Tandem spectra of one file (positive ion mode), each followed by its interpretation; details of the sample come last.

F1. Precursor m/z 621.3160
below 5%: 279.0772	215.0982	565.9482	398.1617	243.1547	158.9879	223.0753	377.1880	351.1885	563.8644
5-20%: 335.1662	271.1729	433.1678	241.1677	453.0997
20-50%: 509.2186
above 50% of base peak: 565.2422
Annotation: Composition C33H51O7P2+; not identified further. A better scan would help confirm this. Eluted at 21.4 min.

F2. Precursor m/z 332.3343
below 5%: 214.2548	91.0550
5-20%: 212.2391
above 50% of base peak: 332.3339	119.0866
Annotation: Likely dodecyl-[(4-ethylphenyl)methyl]-dimethylazanium, CCCCCCCCCCCC[N+](C)(C)Cc1ccc(CC)cc1 or a close isomer (C23H42N, [M]+). Likely class: Benzene and substituted derivatives. (p = 0.72). Eluted at 21.2 min.
Possible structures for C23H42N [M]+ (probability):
dodecyl-[(4-ethylphenyl)methyl]-dimethylazanium, CCCCCCCCCCCC[N+](C)(C)Cc1ccc(CC)cc1 0.72
not listed 0.28
Fragment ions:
332.3339 = C23H42N+ precursor
214.2548 = C14H32N+
212.2391 = C14H30N+
119.0866 = C9H11+

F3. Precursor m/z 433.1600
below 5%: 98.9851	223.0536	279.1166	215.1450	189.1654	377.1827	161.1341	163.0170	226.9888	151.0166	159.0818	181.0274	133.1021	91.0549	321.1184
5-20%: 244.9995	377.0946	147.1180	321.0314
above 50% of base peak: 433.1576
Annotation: Low-mass fragments fit 161.1341 C12H17+, 147.1180 C11H15+. No confident formula. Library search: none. Eluted at 21.3 min.

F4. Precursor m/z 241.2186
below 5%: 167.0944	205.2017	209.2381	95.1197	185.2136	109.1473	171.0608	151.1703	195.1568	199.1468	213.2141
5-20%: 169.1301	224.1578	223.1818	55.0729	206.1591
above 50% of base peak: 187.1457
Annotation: Composition C15H29O2+; not identified further. A better scan would help confirm this. Some main peaks are unassigned, so the spectrum may be mixed. Eluted at 21.9 min.

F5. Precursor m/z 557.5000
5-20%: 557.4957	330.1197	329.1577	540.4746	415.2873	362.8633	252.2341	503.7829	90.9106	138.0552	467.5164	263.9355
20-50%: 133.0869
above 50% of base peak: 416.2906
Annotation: Mass differences fit NH3 to 540.4746. Low-mass fragments fit 133.0869 C6H13O3+. No confident formula. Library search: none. Eluted at 22.8 min.

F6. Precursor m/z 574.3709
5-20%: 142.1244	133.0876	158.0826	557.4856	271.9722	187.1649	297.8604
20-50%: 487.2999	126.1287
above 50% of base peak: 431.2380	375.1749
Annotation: Low-mass fragments fit 158.0826 C7H12NO3+, 142.1244 C8H16NO+, 133.0876 C6H13O3+, 126.1287 C8H16N+. Candidate ion formulas, none certain: C33H53NO5P+, score 0.36. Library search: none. Eluted at 22.3 min.

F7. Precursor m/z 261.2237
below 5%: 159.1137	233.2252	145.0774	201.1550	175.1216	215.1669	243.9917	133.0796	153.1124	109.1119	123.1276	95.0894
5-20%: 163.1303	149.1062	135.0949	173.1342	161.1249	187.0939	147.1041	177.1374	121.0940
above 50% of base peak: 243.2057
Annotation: Composition C18H29O+; not identified further. A better scan would help confirm this. Some main peaks are unassigned, so the spectrum may be mixed. Eluted at 22.5 min.

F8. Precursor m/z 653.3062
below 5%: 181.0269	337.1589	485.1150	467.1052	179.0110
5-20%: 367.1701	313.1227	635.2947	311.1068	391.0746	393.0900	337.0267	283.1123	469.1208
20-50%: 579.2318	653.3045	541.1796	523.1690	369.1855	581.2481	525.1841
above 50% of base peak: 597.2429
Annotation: Mass differences fit C4H8 to 597.2429. Candidate ion formulas, none certain: C33H51O9P2+, score 0.67; C40H42N2NaO5+, score 0.25. The first would be C33H50O9P2 as [M+H]+. Assuming C33H51O9P2+: fragment formulas: 635.2947 C33H49O8P2+, 597.2429 C29H43O9P2+, 581.2481 C29H43O8P2+, 579.2318 C29H41O8P2+, 541.1796 C25H35O9P2+, 525.1841 C25H35O8P2+, 523.1690 C25H33O8P2+, 469.1208 C21H27O8P2+, 393.0900 C15H23O8P2+, 391.0746 C15H21O8P2+, 369.1855 C19H30O5P+, 367.1701 C19H28O5P+, 337.0267 C11H15O8P2+, 313.1227 C15H22O5P+, 311.1068 C15H20O5P+, 283.1123 C14H20O4P+, 181.0269 C5H10O5P+. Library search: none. Eluted at 21.9 min.

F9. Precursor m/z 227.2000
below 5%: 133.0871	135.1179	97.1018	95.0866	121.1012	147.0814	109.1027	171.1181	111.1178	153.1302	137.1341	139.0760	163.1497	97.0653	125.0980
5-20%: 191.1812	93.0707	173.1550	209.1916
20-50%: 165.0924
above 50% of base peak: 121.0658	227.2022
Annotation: Ion C14H27O2+, likely [M+H]+ of C14H26O2; structure open. Eluted at 22.0 min.

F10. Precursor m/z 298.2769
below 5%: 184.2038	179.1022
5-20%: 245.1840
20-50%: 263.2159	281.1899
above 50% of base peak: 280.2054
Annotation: Tentative composition C18H36NO2+. Some main peaks are unassigned, so the spectrum may be mixed. Eluted at 21.0 min.

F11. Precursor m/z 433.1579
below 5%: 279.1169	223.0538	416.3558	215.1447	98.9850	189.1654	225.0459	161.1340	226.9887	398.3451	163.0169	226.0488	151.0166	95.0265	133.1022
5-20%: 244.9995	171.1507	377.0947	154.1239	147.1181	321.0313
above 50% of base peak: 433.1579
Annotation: Mass differences fit C4H8 to 377.0947. Low-mass fragments fit 171.1507 C9H19N2O+, 161.1340 C12H17+, 154.1239 C9H16NO+, 147.1181 C11H15+, 133.1022 C10H13+. No confident formula. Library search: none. Eluted at 22.7 min.

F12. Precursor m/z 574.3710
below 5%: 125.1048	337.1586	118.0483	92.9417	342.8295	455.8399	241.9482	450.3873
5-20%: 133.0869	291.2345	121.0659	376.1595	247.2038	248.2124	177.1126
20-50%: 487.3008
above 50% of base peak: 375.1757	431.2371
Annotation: Low-mass fragments fit 133.0869 C6H13O3+, 121.0659 C8H9O+. No confident formula. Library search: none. Eluted at 20.9 min.

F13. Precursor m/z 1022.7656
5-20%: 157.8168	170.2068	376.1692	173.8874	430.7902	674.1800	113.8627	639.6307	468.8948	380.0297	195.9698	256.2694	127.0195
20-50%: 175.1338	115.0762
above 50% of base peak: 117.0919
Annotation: [M+NH4]+ of C51H104O18; best candidate, uncertain: CC(O)COC(C)COC(C)COC(C)COC(C)COC(C)COC(C)COC(C)COC(C)COC(C)COC(C)COC(C)COC(C)COC(C)COC(C)COC(C)COC(C)CO. A better scan would help confirm this. (p = 0.55). Eluted at 22.0 min.
Possible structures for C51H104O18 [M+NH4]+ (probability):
CC(O)COC(C)COC(C)COC(C)COC(C)COC(C)COC(C)COC(C)COC(C)COC(C)COC(C)COC(C)COC(C)COC(C)COC(C)COC(C)COC(C)CO 0.55
not listed 0.45
Fragment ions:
175.1338 = C9H19O3+
117.0919 = C6H13O2+
115.0762 = C6H11O2+

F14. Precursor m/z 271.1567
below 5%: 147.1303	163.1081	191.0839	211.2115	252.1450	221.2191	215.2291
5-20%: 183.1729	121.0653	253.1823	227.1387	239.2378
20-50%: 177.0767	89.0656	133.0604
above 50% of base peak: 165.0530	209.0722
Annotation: Composition C14H23O5+; not identified further. A better scan would help confirm this. Some main peaks are unassigned, so the spectrum may be mixed. Eluted at 22.0 min.

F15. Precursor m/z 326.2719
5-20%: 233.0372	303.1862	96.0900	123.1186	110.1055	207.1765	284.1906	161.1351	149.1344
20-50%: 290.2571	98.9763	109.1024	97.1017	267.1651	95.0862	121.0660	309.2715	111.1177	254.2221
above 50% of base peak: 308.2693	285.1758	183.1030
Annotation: Tentative composition C19H36NO3+. Eluted at 22.2 min.

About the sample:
Organism: Mus musculus
MS platform: LTQ Orbitrap Velos
Preparation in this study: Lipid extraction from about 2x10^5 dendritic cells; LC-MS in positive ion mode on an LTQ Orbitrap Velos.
Run details: method: lipidomics, positive mode, LTQ Orbitrap Velos; time: 0 h; treatment: untreated; material: dendritic cells
Project: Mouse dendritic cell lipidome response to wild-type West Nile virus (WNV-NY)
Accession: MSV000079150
